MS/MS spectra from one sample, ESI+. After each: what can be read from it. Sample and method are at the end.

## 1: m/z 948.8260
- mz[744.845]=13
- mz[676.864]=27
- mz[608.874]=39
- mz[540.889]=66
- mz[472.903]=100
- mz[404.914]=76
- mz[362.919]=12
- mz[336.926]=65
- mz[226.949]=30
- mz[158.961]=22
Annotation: Probably not a sample metabolite as such: salt cluster ion, C11H16O28PNa14+. This scan alone may not settle the call. Confidence 0.76. It comes off at 13.2 min.

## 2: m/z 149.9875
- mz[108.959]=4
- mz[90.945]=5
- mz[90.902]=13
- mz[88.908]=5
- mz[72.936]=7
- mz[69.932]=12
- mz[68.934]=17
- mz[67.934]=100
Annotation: Likely inorganic or metal-containing ion. Confidence 0.80. It comes off at 13.5 min.

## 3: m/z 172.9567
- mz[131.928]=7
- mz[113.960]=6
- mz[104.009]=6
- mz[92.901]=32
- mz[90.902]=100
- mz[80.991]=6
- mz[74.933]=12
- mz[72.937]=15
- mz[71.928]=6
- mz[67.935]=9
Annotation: Likely inorganic or metal-containing ion. Confidence 0.80. It comes off at 13.5 min.

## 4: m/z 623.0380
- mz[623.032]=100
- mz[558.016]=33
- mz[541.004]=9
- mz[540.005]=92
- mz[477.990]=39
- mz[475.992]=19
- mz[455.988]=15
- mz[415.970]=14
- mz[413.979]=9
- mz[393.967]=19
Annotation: Likely inorganic or metal-containing ion. This scan alone may not settle the call. Confidence 0.76. It comes off at 13.6 min.

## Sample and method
Source: Homo sapiens
Acquired on: maXis
Preparation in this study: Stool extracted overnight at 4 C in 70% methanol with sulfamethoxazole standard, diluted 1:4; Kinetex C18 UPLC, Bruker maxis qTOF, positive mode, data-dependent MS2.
Material: feces
Clinical group: Crohn's disease
Title: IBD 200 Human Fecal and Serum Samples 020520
Keywords: human, fecal, IBD
